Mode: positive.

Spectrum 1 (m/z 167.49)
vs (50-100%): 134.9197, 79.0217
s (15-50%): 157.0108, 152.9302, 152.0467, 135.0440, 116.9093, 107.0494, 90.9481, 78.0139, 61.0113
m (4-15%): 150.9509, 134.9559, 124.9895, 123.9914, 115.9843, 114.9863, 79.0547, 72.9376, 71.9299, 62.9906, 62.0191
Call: No confident match or formula. Retention time: 53 s.

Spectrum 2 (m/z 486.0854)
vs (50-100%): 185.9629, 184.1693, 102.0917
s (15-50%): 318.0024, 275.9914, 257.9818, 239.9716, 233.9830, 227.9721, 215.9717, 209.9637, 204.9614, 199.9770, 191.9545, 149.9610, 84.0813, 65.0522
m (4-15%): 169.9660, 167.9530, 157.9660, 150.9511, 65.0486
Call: Low-mass fragments fit 102.0917 C5H12NO+, 84.0813 C5H10N+. Commonly read as 84.0813 (lysine or pipecolate immonium), though other structures fit. Retention time: 56 s.

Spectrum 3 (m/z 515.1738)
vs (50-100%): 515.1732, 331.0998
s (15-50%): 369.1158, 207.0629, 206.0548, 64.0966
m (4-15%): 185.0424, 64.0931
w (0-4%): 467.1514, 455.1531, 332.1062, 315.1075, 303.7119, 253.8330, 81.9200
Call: Unassigned. Retention time: 61 s.

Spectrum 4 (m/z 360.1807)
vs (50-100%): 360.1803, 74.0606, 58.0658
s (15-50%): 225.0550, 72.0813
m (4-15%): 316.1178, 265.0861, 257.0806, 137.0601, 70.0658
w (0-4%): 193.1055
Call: Low-mass fragments fit 137.0601 C8H9O2+, 74.0606 C3H8NO+, 72.0813 C4H10N+, 70.0658 C4H8N+, 58.0658 C3H8N+. Retention time: 65 s.

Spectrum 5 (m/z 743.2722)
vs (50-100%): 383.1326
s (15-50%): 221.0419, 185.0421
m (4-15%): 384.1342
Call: Not annotated. Retention time: 71 s.

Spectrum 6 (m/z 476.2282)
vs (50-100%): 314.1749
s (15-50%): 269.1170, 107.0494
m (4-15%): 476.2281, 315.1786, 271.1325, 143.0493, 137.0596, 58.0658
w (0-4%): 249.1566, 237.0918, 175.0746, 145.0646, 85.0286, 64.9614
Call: Low-mass fragments fit 107.0494 C7H7O+, 58.0658 C3H8N+. Retention time: 80 s.

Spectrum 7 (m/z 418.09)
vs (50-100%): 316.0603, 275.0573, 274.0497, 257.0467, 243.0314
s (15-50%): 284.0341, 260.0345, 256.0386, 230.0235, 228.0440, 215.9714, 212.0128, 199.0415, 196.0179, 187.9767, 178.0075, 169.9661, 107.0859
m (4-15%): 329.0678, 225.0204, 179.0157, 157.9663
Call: Low-mass fragments fit 107.0859 C8H11+. Retention time: 81 s.

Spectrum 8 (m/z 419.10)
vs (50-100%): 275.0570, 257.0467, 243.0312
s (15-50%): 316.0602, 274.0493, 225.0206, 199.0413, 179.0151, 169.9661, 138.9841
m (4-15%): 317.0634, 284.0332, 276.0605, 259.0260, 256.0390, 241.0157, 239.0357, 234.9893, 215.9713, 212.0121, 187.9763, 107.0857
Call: Low-mass fragments fit 107.0857 C8H11+. Retention time: 82 s.

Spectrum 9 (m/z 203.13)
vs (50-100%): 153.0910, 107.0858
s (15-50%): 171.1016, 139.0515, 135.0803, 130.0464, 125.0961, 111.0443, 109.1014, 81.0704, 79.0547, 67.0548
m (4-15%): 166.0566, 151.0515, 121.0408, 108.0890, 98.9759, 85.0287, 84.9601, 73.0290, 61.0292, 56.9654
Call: Low-mass fragments fit 135.0803 C9H11O+, 125.0961 C8H13O+, 109.1014 C8H13+, 81.0704 C6H9+, 73.0290 C3H5O2+, 67.0548 C5H7+. Retention time: 82 s.

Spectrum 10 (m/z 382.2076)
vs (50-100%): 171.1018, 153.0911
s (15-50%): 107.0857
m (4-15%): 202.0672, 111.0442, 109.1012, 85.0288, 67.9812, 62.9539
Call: Low-mass fragments fit 171.1018 C9H15O3+, 111.0442 C6H7O2+, 109.1012 C8H13+, 107.0857 C8H11+, 85.0288 C4H5O2+. Retention time: 82 s.

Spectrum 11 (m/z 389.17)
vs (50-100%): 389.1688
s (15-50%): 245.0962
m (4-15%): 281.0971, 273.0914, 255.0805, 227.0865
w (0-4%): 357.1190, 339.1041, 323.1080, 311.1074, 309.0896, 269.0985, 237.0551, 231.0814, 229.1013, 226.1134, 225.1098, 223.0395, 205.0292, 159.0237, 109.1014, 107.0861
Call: Low-mass fragments fit 109.1014 C8H13+, 107.0861 C8H11+. Retention time: 83 s.

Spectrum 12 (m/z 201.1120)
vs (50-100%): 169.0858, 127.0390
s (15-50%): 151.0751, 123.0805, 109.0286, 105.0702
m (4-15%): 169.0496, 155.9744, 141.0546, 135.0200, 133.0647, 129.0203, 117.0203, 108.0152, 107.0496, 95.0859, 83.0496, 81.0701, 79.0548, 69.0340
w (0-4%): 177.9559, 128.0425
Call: Low-mass fragments fit 141.0546 C7H9O3+, 127.0390 C6H7O3+, 123.0805 C8H11O+, 95.0859 C7H11+, 83.0496 C5H7O+, 81.0701 C6H9+, 79.0548 C6H7+. Retention time: 89 s.

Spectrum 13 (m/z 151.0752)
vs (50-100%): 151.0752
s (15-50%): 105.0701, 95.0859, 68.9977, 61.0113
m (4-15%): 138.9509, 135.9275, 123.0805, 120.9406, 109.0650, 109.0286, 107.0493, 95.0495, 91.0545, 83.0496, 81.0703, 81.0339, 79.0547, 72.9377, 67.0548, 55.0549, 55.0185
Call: Low-mass fragments fit 123.0805 C8H11O+, 109.0650 C7H9O+, 109.0286 C6H5O2+, 107.0493 C7H7O+, 105.0701 C8H9+, 95.0859 C7H11+, 95.0495 C6H7O+, 91.0545 C7H7+, 83.0496 C5H7O+, 81.0703 C6H9+, 81.0339 C5H5O+, 79.0547 C6H7+, 67.0548 C5H7+, 55.0549 C4H7+, 55.0185 C3H3O+. Commonly read as 91.0545 (benzyl or tropylium), though other structures fit. Retention time: 90 s.

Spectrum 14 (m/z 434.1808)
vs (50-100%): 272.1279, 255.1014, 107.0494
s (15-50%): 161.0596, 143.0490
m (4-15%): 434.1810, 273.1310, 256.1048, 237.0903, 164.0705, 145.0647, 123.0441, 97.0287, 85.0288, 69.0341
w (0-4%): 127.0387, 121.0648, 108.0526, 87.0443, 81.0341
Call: Low-mass fragments fit 123.0441 C7H7O2+, 107.0494 C7H7O+, 85.0288 C4H5O2+. Retention time: 90 s.

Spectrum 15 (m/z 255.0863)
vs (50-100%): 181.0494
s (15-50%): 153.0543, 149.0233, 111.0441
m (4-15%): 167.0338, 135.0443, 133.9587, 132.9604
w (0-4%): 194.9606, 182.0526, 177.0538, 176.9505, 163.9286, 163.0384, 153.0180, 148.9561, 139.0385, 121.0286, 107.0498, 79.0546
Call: Low-mass fragments fit 111.0441 C6H7O2+. Retention time: 92 s.

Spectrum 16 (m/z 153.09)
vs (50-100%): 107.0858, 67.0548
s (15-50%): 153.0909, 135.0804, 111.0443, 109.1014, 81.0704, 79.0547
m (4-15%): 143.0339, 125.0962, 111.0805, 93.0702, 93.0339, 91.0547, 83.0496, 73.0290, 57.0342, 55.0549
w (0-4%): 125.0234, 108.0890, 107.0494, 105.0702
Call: Low-mass fragments fit 135.0804 C9H11O+, 125.0962 C8H13O+, 111.0443 C6H7O2+, 109.1014 C8H13+, 107.0858 C8H11+, 93.0702 C7H9+, 93.0339 C6H5O+, 91.0547 C7H7+, 83.0496 C5H7O+, 81.0704 C6H9+, 79.0547 C6H7+, 73.0290 C3H5O2+, 67.0548 C5H7+. Retention time: 95 s.

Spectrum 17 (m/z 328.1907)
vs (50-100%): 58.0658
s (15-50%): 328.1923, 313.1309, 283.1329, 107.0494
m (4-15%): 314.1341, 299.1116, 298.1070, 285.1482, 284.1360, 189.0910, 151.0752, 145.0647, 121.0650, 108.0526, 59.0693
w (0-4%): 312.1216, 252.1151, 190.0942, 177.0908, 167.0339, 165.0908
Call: Low-mass fragments fit 107.0494 C7H7O+. Retention time: 100 s.

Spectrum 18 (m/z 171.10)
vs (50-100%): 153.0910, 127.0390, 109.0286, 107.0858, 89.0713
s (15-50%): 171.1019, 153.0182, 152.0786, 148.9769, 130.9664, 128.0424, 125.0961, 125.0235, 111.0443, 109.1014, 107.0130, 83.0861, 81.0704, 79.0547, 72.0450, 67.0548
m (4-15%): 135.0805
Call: Low-mass fragments fit 127.0390 C6H7O3+, 125.0961 C8H13O+, 111.0443 C6H7O2+, 109.1014 C8H13+, 107.0858 C8H11+. Retention time: 107 s.

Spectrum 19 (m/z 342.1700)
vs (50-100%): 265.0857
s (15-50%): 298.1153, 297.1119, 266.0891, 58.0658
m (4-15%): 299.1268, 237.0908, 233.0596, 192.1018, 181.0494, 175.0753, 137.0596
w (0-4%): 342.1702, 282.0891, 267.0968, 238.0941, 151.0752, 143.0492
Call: Low-mass fragments fit 58.0658 C3H8N+. Retention time: 107 s.

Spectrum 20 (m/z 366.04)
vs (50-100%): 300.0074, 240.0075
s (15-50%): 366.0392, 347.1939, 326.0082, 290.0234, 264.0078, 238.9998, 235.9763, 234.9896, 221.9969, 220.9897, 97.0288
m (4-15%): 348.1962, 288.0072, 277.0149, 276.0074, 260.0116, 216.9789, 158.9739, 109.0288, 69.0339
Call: Low-mass fragments fit 109.0288 C6H5O2+, 97.0288 C5H5O2+, 69.0339 C4H5O+. Retention time: 108 s.

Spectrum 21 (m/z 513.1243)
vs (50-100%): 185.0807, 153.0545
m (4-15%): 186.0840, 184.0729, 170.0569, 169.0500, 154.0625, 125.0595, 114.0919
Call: Low-mass fragments fit 169.0500 C8H9O4+, 153.0545 C8H9O3+, 125.0595 C7H9O2+, 114.0919 C6H12NO+. Retention time: 110 s.

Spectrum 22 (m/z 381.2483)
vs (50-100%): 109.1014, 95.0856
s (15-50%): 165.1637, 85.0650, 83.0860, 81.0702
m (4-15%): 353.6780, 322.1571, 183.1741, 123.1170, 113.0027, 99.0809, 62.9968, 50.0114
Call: Low-mass fragments fit 165.1637 C12H21+, 123.1170 C9H15+, 109.1014 C8H13+, 99.0809 C6H11O+, 95.0856 C7H11+, 85.0650 C5H9O+, 83.0860 C6H11+, 81.0702 C6H9+. Retention time: 117 s.

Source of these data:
Species: Euphorbiaceae
Mass spectrometer: Q-Exactive Plus
Preparation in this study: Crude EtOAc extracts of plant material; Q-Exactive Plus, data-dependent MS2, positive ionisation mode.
Material: plant crude extract
Setting: New Caledonia
Method: Q-Exactive Plus, ddMS2, positive mode
Extract: ethyl acetate
Data set: New Caledonian Euphorbiaceae part1
MassIVE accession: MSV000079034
